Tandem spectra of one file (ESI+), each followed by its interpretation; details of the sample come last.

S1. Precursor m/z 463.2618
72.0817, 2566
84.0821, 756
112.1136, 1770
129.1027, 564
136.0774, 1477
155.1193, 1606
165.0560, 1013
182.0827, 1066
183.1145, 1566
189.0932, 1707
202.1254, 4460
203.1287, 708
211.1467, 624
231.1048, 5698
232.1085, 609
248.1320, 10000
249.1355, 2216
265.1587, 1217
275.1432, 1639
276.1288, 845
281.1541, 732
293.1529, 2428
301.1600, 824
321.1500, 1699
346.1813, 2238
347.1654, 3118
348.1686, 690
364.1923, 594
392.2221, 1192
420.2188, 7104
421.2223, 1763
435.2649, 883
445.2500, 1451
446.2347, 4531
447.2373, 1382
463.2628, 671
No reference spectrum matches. No formula scored well. Neutral losses: NH3 to 446.2347, H2O to 445.2500. Small ions: 129.1027 C6H13N2O+. RT 189 s.

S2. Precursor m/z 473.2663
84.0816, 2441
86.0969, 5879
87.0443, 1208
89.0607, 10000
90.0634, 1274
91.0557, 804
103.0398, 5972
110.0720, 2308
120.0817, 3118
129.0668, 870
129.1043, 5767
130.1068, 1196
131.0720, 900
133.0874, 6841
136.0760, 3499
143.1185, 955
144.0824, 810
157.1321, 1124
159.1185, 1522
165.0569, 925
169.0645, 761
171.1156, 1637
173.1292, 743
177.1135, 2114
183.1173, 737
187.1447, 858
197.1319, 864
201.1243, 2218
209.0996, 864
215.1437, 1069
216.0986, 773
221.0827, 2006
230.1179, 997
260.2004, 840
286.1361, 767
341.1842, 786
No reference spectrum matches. No formula scored well. Small ions: 136.0760 C8H10NO+, 87.0443 C4H7O2+, 86.0969 C5H12N+. Commonly read as 136.0760 (tyrosine immonium), 86.0969 (leucine or isoleucine immonium), though other structures fit. RT 187 s.

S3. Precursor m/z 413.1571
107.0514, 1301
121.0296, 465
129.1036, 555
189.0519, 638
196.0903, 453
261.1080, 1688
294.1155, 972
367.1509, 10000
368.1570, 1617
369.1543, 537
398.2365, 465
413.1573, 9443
Best ion formula, uncertain: C21H26NaO7+. RT 242 s.
Peak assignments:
  413.1573 precursor
  367.1509 C20H24NaO5+
  189.0519 C9H10NaO3+

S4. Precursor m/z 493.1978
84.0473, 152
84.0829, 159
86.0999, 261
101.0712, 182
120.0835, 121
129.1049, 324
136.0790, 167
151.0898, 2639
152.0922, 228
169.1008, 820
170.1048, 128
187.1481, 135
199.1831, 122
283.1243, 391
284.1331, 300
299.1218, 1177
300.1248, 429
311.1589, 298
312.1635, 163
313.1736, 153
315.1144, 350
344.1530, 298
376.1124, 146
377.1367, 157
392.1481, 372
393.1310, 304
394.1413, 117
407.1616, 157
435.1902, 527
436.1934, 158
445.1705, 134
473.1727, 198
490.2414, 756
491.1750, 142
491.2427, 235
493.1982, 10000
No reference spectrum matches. No formula scored well. Small ions: 169.1008 C13H13+, 101.0712 C4H9N2O+. RT 229 s.

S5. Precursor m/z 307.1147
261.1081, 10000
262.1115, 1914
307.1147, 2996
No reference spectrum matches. Ranked ion formulas (unconfirmed): C12H23N2O3S2+ (54% of fragment height). Neutral losses: CH2O2 to 261.1081. RT 200 s.

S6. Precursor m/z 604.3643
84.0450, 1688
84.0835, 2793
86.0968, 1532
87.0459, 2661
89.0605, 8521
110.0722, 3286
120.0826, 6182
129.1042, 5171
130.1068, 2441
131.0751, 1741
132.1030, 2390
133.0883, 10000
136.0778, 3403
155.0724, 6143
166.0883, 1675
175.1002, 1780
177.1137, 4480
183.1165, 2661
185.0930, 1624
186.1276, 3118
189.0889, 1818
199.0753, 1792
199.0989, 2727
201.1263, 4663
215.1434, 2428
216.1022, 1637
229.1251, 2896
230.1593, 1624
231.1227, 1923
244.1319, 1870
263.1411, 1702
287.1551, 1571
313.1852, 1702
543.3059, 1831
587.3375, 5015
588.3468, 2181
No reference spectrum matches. No formula scored well. Neutral losses: NH3 to 587.3375. Small ions: 86.0968 C5H12N+. Commonly read as 86.0968 (leucine or isoleucine immonium), though other structures fit. RT 196 s.

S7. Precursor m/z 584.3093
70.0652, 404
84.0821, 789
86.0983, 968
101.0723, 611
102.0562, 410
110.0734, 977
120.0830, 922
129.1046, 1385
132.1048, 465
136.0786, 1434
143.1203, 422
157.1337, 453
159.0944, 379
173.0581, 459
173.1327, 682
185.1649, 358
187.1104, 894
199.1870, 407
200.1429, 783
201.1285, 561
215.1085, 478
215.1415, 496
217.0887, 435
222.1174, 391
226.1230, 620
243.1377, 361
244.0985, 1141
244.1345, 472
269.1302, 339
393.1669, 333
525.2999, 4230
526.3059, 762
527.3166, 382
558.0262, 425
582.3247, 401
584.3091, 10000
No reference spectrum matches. No formula scored well. Small ions: 173.1327 C13H17+, 157.1337 C8H17N2O+, 70.0652 C4H8N+. RT 200 s.

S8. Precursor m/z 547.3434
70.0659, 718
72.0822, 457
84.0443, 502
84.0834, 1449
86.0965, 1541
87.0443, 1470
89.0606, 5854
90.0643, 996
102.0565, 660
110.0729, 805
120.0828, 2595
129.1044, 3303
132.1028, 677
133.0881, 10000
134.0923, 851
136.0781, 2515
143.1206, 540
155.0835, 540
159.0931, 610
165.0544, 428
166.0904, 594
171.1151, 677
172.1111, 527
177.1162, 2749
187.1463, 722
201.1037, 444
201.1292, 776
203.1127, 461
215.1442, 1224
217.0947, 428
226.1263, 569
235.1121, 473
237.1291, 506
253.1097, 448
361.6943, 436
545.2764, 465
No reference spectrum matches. No formula scored well. Small ions: 172.1111 C12H14N+, 87.0443 C4H7O2+, 86.0965 C5H12N+, 84.0443 C4H6NO+. Commonly read as 86.0965 (leucine or isoleucine immonium), though other structures fit. RT 197 s.

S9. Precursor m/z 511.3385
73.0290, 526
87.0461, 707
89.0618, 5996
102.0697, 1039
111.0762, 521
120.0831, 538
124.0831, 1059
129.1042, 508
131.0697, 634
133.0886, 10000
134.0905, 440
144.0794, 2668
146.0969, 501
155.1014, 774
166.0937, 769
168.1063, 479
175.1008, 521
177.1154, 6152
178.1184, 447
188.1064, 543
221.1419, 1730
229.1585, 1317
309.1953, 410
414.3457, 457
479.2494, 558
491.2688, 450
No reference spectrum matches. No formula scored well. Small ions: 146.0969 C10H12N+, 73.0290 C3H5O2+. RT 236 s.

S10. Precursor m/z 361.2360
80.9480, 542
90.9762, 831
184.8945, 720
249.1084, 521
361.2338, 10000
Best ion formula, uncertain: C20H34NaO4+. This scan alone may not settle the call. RT 627 s.

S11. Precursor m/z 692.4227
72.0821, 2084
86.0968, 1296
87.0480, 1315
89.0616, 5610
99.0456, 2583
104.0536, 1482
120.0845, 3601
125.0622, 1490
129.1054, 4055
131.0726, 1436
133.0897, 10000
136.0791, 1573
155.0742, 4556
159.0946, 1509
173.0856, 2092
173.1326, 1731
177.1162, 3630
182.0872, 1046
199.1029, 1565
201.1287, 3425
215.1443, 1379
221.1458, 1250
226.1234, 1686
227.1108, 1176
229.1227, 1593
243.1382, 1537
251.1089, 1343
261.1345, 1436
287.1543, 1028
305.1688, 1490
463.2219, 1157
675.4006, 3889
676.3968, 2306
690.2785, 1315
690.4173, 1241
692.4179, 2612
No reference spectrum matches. No formula scored well. Small ions: 173.1326 C13H17+, 86.0968 C5H12N+. RT 206 s.

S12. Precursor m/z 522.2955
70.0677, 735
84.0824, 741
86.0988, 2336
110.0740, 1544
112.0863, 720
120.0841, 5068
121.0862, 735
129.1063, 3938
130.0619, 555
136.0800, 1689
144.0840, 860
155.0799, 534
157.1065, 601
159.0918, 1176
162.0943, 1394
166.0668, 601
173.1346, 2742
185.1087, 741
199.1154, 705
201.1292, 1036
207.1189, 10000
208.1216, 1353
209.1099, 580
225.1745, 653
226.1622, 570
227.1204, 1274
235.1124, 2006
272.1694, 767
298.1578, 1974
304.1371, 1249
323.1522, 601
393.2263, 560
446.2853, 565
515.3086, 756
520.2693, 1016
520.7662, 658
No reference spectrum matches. No formula scored well. Small ions: 159.0918 C10H11N2+, 112.0863 C5H10N3+. RT 214 s.

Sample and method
Organism or sample type: Homo sapiens
MS platform: maXis
Study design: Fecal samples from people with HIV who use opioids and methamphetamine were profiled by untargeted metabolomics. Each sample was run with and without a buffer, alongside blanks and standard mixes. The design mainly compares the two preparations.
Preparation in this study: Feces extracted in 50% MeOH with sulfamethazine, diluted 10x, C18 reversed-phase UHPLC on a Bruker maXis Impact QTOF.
Run details: material: feces; method: C18 RP-UHPLC, Bruker maXis Impact; treatment: with buffer; clinical group: HIV infection with opioid and methamphetamine addiction; extract: 50% methanol
Data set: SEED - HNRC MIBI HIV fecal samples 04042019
Keywords: CMI, SEED, HIV, fecal, Human
MassIVE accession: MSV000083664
